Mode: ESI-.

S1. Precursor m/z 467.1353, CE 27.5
(59.014, 9) [C2H3O2-]
(93.035, 5) [C6H5O-]
(107.014, 10)
(119.050, 100) [C8H7O-]
(133.030, 8) [C8H5O2-]
(151.004, 26)
(161.025, 9) [C9H5O3-]
(163.004, 51)
(177.020, 10) [C9H5O4-]
(271.031, 5)
(271.062, 24) [C15H11O5- (loss of C10H12O4)]
(283.061, 24) [C16H11O5- (loss of C9H12O4)]
(285.041, 8) [C15H9O6- (loss of C10H14O3)]
(299.056, 10) [C16H11O6- (loss of C9H12O3)]
(311.058, 8) [C17H11O6- (loss of C8H12O3)]
(313.073, 4) [C17H13O6- (loss of C8H10O3)]
(325.073, 10) [C18H13O6- (loss of C7H10O3)]
(343.083, 10) [C18H15O7- (loss of C7H8O2)]
(419.114, 16) [C24H19O7- (loss of CH4O2)]
(431.115, 12) [C25H19O7- (loss of 2 H2O)]
(449.125, 27) [C25H21O8- (loss of H2O)]
(467.135, 96) [C25H23O9- (precursor)]
Interpretation: Ion formula probably C25H23O9-. (p = 0.89).

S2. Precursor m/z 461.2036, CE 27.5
(59.014, 100) [C2H3O2-]
(71.014, 25) [C3H3O2-]
(83.050, 32) [C5H7O-]
(85.030, 6) [C4H5O2-]
(89.024, 36) [C3H5O3-]
(96.960, 10)
(101.024, 15) [C4H5O3-]
(113.024, 9) [C5H5O3-]
(116.929, 4)
(119.035, 15) [C4H7O4-]
(137.061, 11) [C8H9O2-]
(161.045, 2)
(179.056, 14) [C6H11O6-]
(203.108, 7) [C13H15O2-]
(221.119, 9) [C13H17O3-]
Interpretation: Ion formula probably C21H33O11-. (p = 0.63).

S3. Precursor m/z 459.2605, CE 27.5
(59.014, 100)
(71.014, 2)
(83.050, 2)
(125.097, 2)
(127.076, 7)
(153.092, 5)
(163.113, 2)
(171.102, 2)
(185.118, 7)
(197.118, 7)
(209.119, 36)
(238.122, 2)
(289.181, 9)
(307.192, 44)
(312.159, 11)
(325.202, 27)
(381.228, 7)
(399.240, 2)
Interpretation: Ranked ion formulas (unconfirmed): C23H39O9-, score 0.89. Under C23H39O9-: fragment formulas: 381.228 C21H33O6-, 325.202 C18H29O5-, 307.192 C18H27O4-, 209.119 C12H17O3-, 197.118 C11H17O3-, 185.118 C10H17O3-, 153.092 C9H13O2-, 127.076 C7H11O2-, 59.014 C2H3O2-.

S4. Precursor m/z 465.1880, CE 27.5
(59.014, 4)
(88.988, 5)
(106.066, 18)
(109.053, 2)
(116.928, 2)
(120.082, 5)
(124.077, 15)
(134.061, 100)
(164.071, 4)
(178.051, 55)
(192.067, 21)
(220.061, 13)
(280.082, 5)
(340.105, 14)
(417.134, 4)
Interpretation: Ranked ion formulas (unconfirmed): C22H29N2O9-, score 0.69. The first would be C22H30N2O9 as [M-H]-. Under C22H29N2O9-: fragments: 340.105 C15H18NO8-, 280.082 C13H14NO6-, 220.061 C11H10NO4-, 192.067 C10H10NO3-, 178.051 C9H8NO3-, 134.061 C8H8NO-, 124.077 C7H10NO-, 120.082 C8H10N-, 106.066 C7H8N-, 88.988 C2HO4-, 59.014 C2H3O2-.

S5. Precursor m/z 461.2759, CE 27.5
(59.014, 25) [C2H3O2-]
(61.988, 6)
(78.959, 2)
(83.050, 2)
(116.928, 8)
(163.113, 2)
(209.118, 100) [C12H17O3-]
(327.217, 10) [C18H31O5- (loss of C5H10O4)]
Interpretation: Ion formula probably C23H41O9-. (p = 0.81).

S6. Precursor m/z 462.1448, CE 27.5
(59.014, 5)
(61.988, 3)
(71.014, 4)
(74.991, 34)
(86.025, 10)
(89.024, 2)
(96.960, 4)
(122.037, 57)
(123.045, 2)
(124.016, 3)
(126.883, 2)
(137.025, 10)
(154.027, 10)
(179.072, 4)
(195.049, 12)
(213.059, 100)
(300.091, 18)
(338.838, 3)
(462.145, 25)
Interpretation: Precursor loses C6H10O5 to 300.091. Fragments with one fitting formula: 86.025 C3H4NO2-.

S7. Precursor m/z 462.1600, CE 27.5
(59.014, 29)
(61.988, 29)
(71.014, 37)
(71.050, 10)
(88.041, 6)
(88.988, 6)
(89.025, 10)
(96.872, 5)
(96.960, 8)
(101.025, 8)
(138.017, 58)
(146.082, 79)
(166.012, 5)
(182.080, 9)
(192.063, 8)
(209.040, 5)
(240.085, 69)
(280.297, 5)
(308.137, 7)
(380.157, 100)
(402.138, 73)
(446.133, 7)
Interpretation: Precursor loses C2H4O2 to 402.138. Fragments with one fitting formula: 146.082 C6H12NO3-, 101.025 C4H5O3-, 89.025 C3H5O3-, 88.041 C3H6NO2-, 71.050 C4H7O-, 71.014 C3H3O2-, 59.014 C2H3O2-.

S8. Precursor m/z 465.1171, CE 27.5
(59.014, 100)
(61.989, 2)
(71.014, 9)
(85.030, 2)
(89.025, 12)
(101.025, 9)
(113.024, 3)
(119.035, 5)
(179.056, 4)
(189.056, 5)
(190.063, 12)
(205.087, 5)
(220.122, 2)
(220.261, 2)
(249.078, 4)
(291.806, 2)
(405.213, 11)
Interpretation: Fragments with one fitting formula: 119.035 C4H7O4-, 101.025 C4H5O3-, 89.025 C3H5O3-, 71.014 C3H3O2-, 59.014 C2H3O2-. Ranked ion formulas (unconfirmed): C25H21O9-, score 0.22.

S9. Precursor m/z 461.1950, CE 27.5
(59.014, 5) [C2H3O2-]
(78.959, 74) [O3P-]
(96.970, 8) [H2O4P-]
(150.980, 3)
(152.996, 100) [C3H6O5P-]
(171.006, 4) [C3H8O6P-]
(461.197, 7) [C21H34O9P- (precursor)]
Interpretation: Ion formula probably C21H34O9P-. (p = 0.57).

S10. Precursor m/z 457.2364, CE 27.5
(78.959, 73) [O3P-]
(96.970, 10) [H2O4P-]
(152.996, 100) [C3H6O5P-]
(171.006, 3)
(457.236, 4) [C23H38O7P- (precursor)]
Interpretation: A weak lead: LPA 20:4, C23H39O7P, [M-H]-. (p = 0.60).

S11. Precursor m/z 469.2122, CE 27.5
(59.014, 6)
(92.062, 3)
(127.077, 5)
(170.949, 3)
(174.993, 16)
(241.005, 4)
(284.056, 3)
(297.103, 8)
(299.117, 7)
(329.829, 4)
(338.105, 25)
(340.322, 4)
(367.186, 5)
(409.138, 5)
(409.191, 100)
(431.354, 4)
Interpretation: Precursor loses C2H4O2 to 409.191. Fragments with one fitting formula: 59.014 C2H3O2-.

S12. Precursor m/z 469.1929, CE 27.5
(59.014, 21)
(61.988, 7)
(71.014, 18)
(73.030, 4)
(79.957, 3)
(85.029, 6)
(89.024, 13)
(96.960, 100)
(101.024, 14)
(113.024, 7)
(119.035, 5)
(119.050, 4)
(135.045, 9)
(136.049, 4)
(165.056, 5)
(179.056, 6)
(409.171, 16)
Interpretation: Ion formula C19H33O13-; adduct and structure open. Some main peaks are unassigned, so the spectrum may be mixed.

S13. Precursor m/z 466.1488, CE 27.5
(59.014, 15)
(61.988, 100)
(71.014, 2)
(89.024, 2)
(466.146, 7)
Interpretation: Fragments with one fitting formula: 59.014 C2H3O2-. Ranked ion formulas (unconfirmed): C18H29NO11P-, score 0.68; C25H24NO8-, score 0.10.

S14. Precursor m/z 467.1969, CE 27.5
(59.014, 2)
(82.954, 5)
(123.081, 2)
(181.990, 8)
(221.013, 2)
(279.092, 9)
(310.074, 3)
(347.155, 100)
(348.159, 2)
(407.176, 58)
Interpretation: Precursor loses C2H4O2 to 407.176. Ranked ion formulas (unconfirmed): C21H31N4O6S-, score 0.22.

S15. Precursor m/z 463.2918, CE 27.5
(59.014, 100) [C2H3O2-]
(61.988, 20)
(78.959, 6)
(89.025, 3)
(91.040, 9) [C3H7O3-]
(99.082, 4)
(139.113, 4) [C9H15O-]
(152.996, 8)
(171.103, 9) [C9H15O3-]
(183.139, 4) [C11H19O2-]
(211.134, 25) [C12H19O3-]
(229.145, 16) [C12H21O4-]
(293.211, 3)
(311.223, 18) [C18H31O4- (loss of C5H12O5)]
(329.234, 100) [C18H33O5- (loss of C5H10O4)]
Interpretation: Ion formula probably C23H43O9-. (p = 0.53).

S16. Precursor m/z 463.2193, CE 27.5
(59.014, 7) [C2H3O2-]
(71.014, 4) [C3H3O2-]
(83.050, 5) [C5H7O-]
(89.025, 4)
(101.024, 4)
(163.113, 5) [C11H15O-]
(165.129, 3)
(209.119, 100) [C12H17O3-]
(227.129, 12) [C12H19O4-]
(253.093, 10) [C9H17O8-]
Interpretation: Likely formula C21H36O11 ([M-H]-, ion C21H35O11-). (p = 0.86).

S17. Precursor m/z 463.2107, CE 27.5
(59.014, 2)
(61.988, 6)
(78.959, 66) [O3P-]
(96.970, 8) [H2O4P-]
(150.980, 2)
(152.996, 100) [C3H6O5P-]
(171.007, 3)
(463.211, 16) [C21H36O9P- (precursor)]
Interpretation: Likely formula C21H37O9P ([M-H]-, ion C21H36O9P-). (p = 0.88).

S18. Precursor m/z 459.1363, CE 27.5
(73.029, 58) [C3H5O2-]
(99.009, 8) [C4H3O3-]
(99.926, 2)
(116.929, 34)
(117.019, 100) [C4H5O4-]
Interpretation: Ion formula probably C16H27O15-. (p = 0.76).

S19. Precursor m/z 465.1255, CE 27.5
(59.014, 27) [C2H3O2-]
(60.993, 16) [CHO3-]
(71.014, 14) [C3H3O2-]
(73.030, 5) [C3H5O2-]
(85.030, 8) [C4H5O2-]
(88.988, 100) [C2HO4-]
(89.025, 7) [C3H5O3-]
(96.960, 16)
(101.025, 11) [C4H5O3-]
(113.025, 8) [C5H5O3-]
(161.046, 7) [C6H9O5-]
(243.125, 5) [C12H19O5-]
(405.177, 18)
Interpretation: Ion formula probably C18H25O14-. (p = 0.66).

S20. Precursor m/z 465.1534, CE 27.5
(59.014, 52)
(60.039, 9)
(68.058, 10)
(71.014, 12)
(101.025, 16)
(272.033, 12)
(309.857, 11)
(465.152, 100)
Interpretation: Fragments with one fitting formula: 101.025 C4H5O3-, 71.014 C3H3O2-, 59.014 C2H3O2-.

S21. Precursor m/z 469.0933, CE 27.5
(59.014, 3)
(93.034, 8) [C6H5O-]
(117.035, 32) [C8H5O-]
(155.050, 7) [C11H7O-]
(159.045, 15) [C10H7O2-]
(161.024, 3)
(179.050, 37) [C13H7O-]
(203.035, 3)
(221.061, 4) [C15H9O2-]
(223.040, 41)
(237.056, 6) [C15H9O3-]
(239.072, 6) [C15H11O3-]
(247.040, 8)
(263.071, 36) [C17H11O3-]
(265.051, 13) [C16H9O4-]
(289.050, 5)
(307.062, 100) [C18H11O5- (loss of C9H6O3)]
(331.062, 22) [C20H11O5- (loss of C7H6O3)]
(333.041, 7)
(349.072, 30) [C20H13O6- (loss of C7H4O2)]
(375.052, 9) [C21H11O7- (loss of C6H6O)]
(469.094, 93) [C27H17O8- (precursor)]
Interpretation: Likely formula C27H18O8 ([M-H]-, ion C27H17O8-). (p = 0.73).
Candidates for C27H18O8 [M-H]-, with the chance of each: methyl 4-[bis(4-hydroxy-2-oxochromen-3-yl)methyl]benzoate, COC(=O)c1ccc(C(c2c(O)c3ccccc3oc2=O)c2c(O)c3ccccc3oc2=O)cc1 0.15; O=C(CC(c1c(O)c2ccccc2oc1=O)c1c(O)c2ccccc2oc1=O)c1ccccc1O 0.04; none of these 0.81

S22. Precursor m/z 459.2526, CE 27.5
(78.959, 63) [O3P-]
(96.970, 7) [H2O4P-]
(150.980, 2)
(152.996, 100) [C3H6O5P-]
(171.007, 4)
(459.253, 6) [C23H40O7P- (precursor)]
Interpretation: Probably LPA 20:3, C23H41O7P, as [M-H]-. (p = 0.88).

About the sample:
Study organism: Cycas revoluta
MS platform: Q Exactive
Data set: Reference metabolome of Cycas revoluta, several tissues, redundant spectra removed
